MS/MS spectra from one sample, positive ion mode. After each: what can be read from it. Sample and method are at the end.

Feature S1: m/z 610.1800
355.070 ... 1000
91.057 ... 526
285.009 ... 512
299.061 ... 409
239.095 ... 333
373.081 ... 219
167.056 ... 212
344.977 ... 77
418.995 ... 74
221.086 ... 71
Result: Likely siloxane background ion. Elutes at 3.2 min.

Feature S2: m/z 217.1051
217.105 ... 1000 = C10H17O5+ (precursor)
155.070 ... 126 = C8H11O3+ (loss of C2H6O2)
173.081 ... 105 = C8H13O4+ (loss of C2H4O)
111.044 ... 87 = C6H7O2+
80.948 ... 35
129.055 ... 28 = C6H9O3+ (loss of C4H8O2)
83.049 ... 15 = C5H7O+
89.060 ... 11 = C4H9O2+
199.096 ... 8 = C10H15O4+ (loss of H2O)
127.075 ... 7 = C7H11O2+ (loss of C3H6O3)
Result: C10H17O5+; most likely C10H16O5 as [M+H]+. No structure assigned. Elutes at 4.6 min.
Structure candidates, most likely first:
  0.29 Lactone G (AA-DEG), O=C1CCCCC(=O)OCCOCCO1 as [M+H]+
  0.05 bis(2-hydroxyethyl) hexanedioate, O=C(CCCCC(=O)OCCO)OCCO as [M+H-H2O]+
  0.66 none of these

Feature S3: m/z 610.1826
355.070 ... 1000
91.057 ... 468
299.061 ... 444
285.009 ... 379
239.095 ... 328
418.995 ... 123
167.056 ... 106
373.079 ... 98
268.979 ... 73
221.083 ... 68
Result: Likely siloxane background ion. Elutes at 4.8 min.

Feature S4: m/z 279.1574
149.024 ... 1000 = C8H5O3+
279.156 ... 101 = C16H23O4+ (precursor)
80.948 ... 57
Result: C16H23O4+; most likely C16H22O4 as [M+H]+. No structure assigned. Class: Benzene and substituted derivatives. Elutes at 4.9 min.
Structure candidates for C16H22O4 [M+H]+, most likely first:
  0.30 Dibutyl phthalate, CCCCOC(=O)c1ccccc1C(=O)OCCCC
  0.17 MEHP, CCCCC(CC)COC(=O)c1ccccc1C(=O)O
  0.13 Diisobutyl phthalate, CC(C)COC(=O)c1ccccc1C(=O)OCC(C)C
  0.06 Octyl hydrogen phthalate, CCCCCCCCOC(=O)c1ccccc1C(=O)O
  0.34 none of these

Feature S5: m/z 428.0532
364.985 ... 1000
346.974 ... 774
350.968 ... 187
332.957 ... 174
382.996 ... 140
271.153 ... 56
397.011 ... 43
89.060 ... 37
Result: Precursor loses C2H7N to 382.996. Tentative formulas, best first: C21H15ClNO7+ (score 0.13, explains 94%). Elutes at 3.9 min.

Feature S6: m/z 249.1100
249.110 ... 1000 = C12H18NaO4+ (precursor)
161.096 ... 114 = C11H13O+ (loss of CH5NaO3)
115.076 ... 107 = C6H11O2+
150.068 ... 37
158.082 ... 33
143.071 ... 27 = C7H11O3+
196.850 ... 26
181.118 ... 23
142.116 ... 21
Result: [M+Na]+ of C12H18O4; a weak lead is 1,6-Bis(acryloyloxy)hexane, C=CC(=O)OCCCCCCOC(=O)C=C or something close to it. Another ion of the same compound would help confirm this. Elutes at 4.8 min.

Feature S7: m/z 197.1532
197.154 ... 1000 = C12H21O2+ (precursor)
95.085 ... 202 = C7H11+
123.081 ... 191 = C8H11O+ (loss of C4H10O)
179.107 ... 75
113.964 ... 74
109.101 ... 72 = C8H13+ (loss of C4H8O2)
151.148 ... 60 = C11H19+ (loss of CH2O2)
123.044 ... 52
151.112 ... 51 = C10H15O+ (loss of C2H6O)
127.076 ... 50 = C7H11O2+ (loss of C5H10)
Result: C12H21O2+; most likely C12H20O2 as [M+H]+. No structure assigned. Elutes at 3.3 min.

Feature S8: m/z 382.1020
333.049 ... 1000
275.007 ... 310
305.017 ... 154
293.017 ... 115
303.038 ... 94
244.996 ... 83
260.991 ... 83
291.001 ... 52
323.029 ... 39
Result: Unknown. Elutes at 4.5 min.

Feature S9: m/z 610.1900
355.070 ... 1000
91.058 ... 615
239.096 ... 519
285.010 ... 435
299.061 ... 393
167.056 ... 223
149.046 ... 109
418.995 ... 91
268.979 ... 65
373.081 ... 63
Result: Likely siloxane background ion. Elutes at 3.8 min.

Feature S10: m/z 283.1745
89.060 ... 1000 = C4H9O2+
133.086 ... 410 = C6H13O3+
177.112 ... 124 = C8H17O4+
283.176 ... 81 = C12H27O7+ (precursor)
81.070 ... 39
192.076 ... 33
240.185 ... 31
97.102 ... 31
Result: Likely Hexaethylene glycol, OCCOCCOCCOCCOCCOCCO or a close isomer (C12H26O7, [M+H]+). Elutes at 3.4 min.
Structure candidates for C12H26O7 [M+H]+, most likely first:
  0.41 Hexaethylene glycol, OCCOCCOCCOCCOCCOCCO
  0.59 none of these

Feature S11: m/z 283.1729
89.060 ... 1000 = C4H9O2+
133.086 ... 544 = C6H13O3+
195.123 ... 69 = C8H19O5+ (loss of C4H8O2)
283.177 ... 58 = C12H27O7+ (precursor)
177.110 ... 52
238.919 ... 48
116.925 ... 46
168.140 ... 45
104.101 ... 41
Result: Tentative composition C12H27O7+. Elutes at 4.8 min.
Structure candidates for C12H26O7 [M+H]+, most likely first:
  0.43 Hexaethylene glycol, OCCOCCOCCOCCOCCOCCO
  0.57 none of these

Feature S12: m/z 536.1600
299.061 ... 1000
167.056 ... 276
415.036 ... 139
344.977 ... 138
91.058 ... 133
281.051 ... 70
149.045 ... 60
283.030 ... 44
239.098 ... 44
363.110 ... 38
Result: Likely siloxane background ion. Elutes at 3.9 min.

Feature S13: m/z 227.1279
121.065 ... 1000 = C8H9O+
90.977 ... 683
93.070 ... 330 = C7H9+
89.060 ... 270 = C4H9O2+
227.128 ... 206 = C12H19O4+ (precursor)
165.091 ... 204 = C10H13O2+ (loss of C2H6O2)
163.002 ... 192
159.084 ... 117
83.086 ... 100 = C6H11+
84.960 ... 92
Result: [M+H]+ of C12H18O4; a weak lead is 2-[2-(2-phenoxyethoxy)ethoxy]ethanol, OCCOCCOCCOc1ccccc1 or something close to it. Elutes at 4.1 min.
Structure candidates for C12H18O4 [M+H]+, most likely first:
  0.36 2-[2-(2-phenoxyethoxy)ethoxy]ethanol, OCCOCCOCCOc1ccccc1
  0.64 none of these

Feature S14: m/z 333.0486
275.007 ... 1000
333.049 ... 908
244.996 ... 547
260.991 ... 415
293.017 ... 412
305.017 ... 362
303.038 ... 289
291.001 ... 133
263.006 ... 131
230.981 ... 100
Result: Likely metal adduct ion. Elutes at 4.5 min.

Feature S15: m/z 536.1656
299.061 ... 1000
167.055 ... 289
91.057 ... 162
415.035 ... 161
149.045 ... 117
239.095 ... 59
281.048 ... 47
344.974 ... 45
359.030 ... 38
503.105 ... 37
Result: Likely siloxane background ion. Elutes at 3.3 min.

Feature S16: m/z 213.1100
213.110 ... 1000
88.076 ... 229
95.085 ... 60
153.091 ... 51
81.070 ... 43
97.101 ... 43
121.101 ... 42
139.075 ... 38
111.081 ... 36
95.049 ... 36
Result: By mass alone: 97.101 C7H13+, 88.076 C4H10NO+. Elutes at 3.4 min.

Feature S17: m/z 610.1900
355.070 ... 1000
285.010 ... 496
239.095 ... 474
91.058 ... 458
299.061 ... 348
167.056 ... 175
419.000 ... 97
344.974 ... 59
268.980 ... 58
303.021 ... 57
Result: Likely siloxane background ion. Elutes at 4.9 min.

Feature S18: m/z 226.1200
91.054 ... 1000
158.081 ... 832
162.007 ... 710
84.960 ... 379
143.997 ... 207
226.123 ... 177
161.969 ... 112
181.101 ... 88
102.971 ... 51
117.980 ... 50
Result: Tentative composition C15H16NO+. Some main peaks are unassigned, so the spectrum may be mixed. Elutes at 4.4 min.

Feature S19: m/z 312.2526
183.102 ... 1000 = C10H15O3+
121.065 ... 436 = C8H9O+
89.060 ... 259
165.092 ... 191 = C10H13O2+
248.900 ... 50
95.049 ... 41 = C6H7O+
259.023 ... 33
281.917 ... 30
146.101 ... 26
Result: Tentatively NP-40, CC(C)(C)CC(C)(C)c1ccc(OCCOCCO)cc1 (C18H30O3, [M+NH4]+). Elutes at 3.7 min.
Structure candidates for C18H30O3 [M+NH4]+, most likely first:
  0.61 NP-40, CC(C)(C)CC(C)(C)c1ccc(OCCOCCO)cc1
  0.39 none of these

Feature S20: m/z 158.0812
158.081 ... 1000 = C7H12NO3+ (precursor)
87.044 ... 950 = C4H7O2+ (loss of C3H5NO)
125.003 ... 565
102.091 ... 381 = C5H12NO+ (loss of C2O2)
86.060 ... 287 = C4H8NO+ (loss of C3H4O2)
106.992 ... 217
97.008 ... 194
112.076 ... 108 = C6H10NO+ (loss of CH2O2)
78.997 ... 26
88.112 ... 20
Result: Tentative composition C7H12NO3+. Elutes at 4.5 min.

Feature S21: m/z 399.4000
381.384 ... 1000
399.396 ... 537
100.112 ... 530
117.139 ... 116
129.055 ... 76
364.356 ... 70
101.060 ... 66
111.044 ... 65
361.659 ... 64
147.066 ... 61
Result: By mass alone: 117.139 C6H17N2+, 100.112 C6H14N+. Elutes at 4.7 min.

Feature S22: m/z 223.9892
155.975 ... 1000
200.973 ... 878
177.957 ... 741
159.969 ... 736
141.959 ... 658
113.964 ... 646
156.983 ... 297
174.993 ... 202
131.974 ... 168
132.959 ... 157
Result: Likely inorganic or metal-containing ion. Elutes at 3.9 min.

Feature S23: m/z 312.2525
183.102 ... 1000 = C10H15O3+
121.065 ... 296 = C8H9O+
89.060 ... 200
248.901 ... 164
165.091 ... 78 = C10H13O2+
148.087 ... 57
232.836 ... 50
271.263 ... 46
171.946 ... 44
236.914 ... 42
Result: Tentatively NP-40, CC(C)(C)CC(C)(C)c1ccc(OCCOCCO)cc1 (C18H30O3, [M+NH4]+). Elutes at 4.5 min.
Structure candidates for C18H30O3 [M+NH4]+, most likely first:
  0.58 NP-40, CC(C)(C)CC(C)(C)c1ccc(OCCOCCO)cc1
  0.42 none of these

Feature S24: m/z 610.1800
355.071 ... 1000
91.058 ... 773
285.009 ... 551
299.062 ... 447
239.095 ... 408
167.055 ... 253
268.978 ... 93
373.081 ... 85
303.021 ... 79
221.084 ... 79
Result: Likely siloxane background ion. Elutes at 4.1 min.

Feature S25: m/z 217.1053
217.105 ... 1000 = C10H17O5+ (precursor)
173.081 ... 138 = C8H13O4+ (loss of C2H4O)
155.070 ... 123 = C8H11O3+ (loss of C2H6O2)
111.044 ... 90 = C6H7O2+
129.055 ... 32 = C6H9O3+ (loss of C4H8O2)
80.948 ... 30
83.049 ... 26 = C5H7O+
199.096 ... 12 = C10H15O4+ (loss of H2O)
101.060 ... 11 = C5H9O2+
89.060 ... 11 = C4H9O2+
Result: [M+H]+ of C10H16O5; a weak lead is Lactone G (AA-DEG), O=C1CCCCC(=O)OCCOCCO1 or something close to it. Elutes at 4.1 min.
Structure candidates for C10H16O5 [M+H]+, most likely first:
  0.47 Lactone G (AA-DEG), O=C1CCCCC(=O)OCCOCCO1
  0.53 none of these

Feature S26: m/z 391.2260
149.024 ... 1000 = C8H5O3+
155.010 ... 839 = C3H8O5P+
98.984 ... 222 = H4O4P+
81.070 ... 133 = C6H9+
121.101 ... 116 = C9H13+
237.221 ... 103 = C16H29O+
97.101 ... 63 = C7H13+
167.034 ... 58
83.086 ... 52 = C6H11+
219.211 ... 50 = C16H27+
Result: Tentative composition C19H36O6P+. Elutes at 5.2 min.

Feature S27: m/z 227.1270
121.065 ... 1000 = C8H9O+
227.126 ... 582 = C12H19O4+ (precursor)
90.977 ... 426
93.070 ... 311 = C7H9+
89.060 ... 218 = C4H9O2+
109.101 ... 100 = C8H13+
165.091 ... 90 = C10H13O2+ (loss of C2H6O2)
209.153 ... 78
95.086 ... 72 = C7H11+
159.084 ... 72
Result: [M+H]+ of C12H18O4; a weak lead is 2-[2-(2-phenoxyethoxy)ethoxy]ethanol, OCCOCCOCCOc1ccccc1 or something close to it. Elutes at 3.6 min.
Structure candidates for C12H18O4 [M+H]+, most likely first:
  0.37 2-[2-(2-phenoxyethoxy)ethoxy]ethanol, OCCOCCOCCOc1ccccc1
  0.63 none of these

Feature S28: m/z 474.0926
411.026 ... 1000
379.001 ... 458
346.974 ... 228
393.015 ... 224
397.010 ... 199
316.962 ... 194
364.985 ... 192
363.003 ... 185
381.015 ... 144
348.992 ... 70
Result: No annotation. Elutes at 4.1 min.

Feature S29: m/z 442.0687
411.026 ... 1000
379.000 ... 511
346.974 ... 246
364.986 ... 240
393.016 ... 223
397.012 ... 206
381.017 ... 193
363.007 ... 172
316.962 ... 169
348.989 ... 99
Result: Precursor loses CH5N to 411.026, C2H7N to 397.012. Elutes at 4.9 min.

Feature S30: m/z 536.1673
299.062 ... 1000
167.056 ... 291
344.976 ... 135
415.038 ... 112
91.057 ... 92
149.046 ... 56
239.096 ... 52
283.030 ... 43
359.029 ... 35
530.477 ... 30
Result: Likely siloxane background ion. Elutes at 4.6 min.

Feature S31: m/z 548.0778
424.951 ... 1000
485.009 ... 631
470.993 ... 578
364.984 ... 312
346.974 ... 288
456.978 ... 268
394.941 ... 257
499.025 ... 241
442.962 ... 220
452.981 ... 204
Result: Unassigned. Elutes at 5.1 min.

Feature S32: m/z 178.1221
178.123 ... 1000 = C11H16NO+ (precursor)
119.049 ... 401 = C8H7O+ (loss of C3H9N)
150.055 ... 192
91.054 ... 160 = C7H7+ (loss of C4H9NO)
150.027 ... 151
88.022 ... 97
172.953 ... 30
131.974 ... 26
128.027 ... 24
149.024 ... 20
Result: Composition C11H16NO+; not identified further. A better scan would help confirm this. Elutes at 4.4 min.

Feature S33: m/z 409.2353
311.258 ... 1000 = C19H35O3+ (loss of H3PO4)
155.011 ... 741 = C3H8O5P+
98.984 ... 261 = H4O4P+
237.221 ... 227 = C16H29O+
81.070 ... 193 = C6H9+
121.101 ... 147 = C9H13+
83.086 ... 146 = C6H11+
135.117 ... 135 = C10H15+
95.086 ... 134 = C7H11+
97.101 ... 100 = C7H13+
Result: Tentatively the lipid LPA 16:1 (C19H37O7P, [M+H]+). Elutes at 5.1 min.

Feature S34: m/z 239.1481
89.060 ... 1000 = C4H9O2+
133.086 ... 470 = C6H13O3+
163.075 ... 189
105.034 ... 172 = C7H5O+
239.148 ... 94 = C10H23O6+ (precursor)
177.113 ... 35
107.071 ... 31
153.091 ... 28
Result: Likely pentaethylene glycol, OCCOCCOCCOCCOCCO or a close isomer (C10H22O6, [M+H]+). Elutes at 3.3 min.
Structure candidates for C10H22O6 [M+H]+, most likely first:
  0.41 pentaethylene glycol, OCCOCCOCCOCCOCCO
  0.59 none of these

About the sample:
Acquired on: Q-Exactive
Study design: Non-targeted MS/MS screening of natural products from the methanotroph Methylobacter tundripaludum. Wild type, a knockout mutant and 15N-labelled cultures were analysed, along with chromatographic fractions for structure elucidation.
Run type: blank
Dataset: Methylobacter Natural Product Discovery
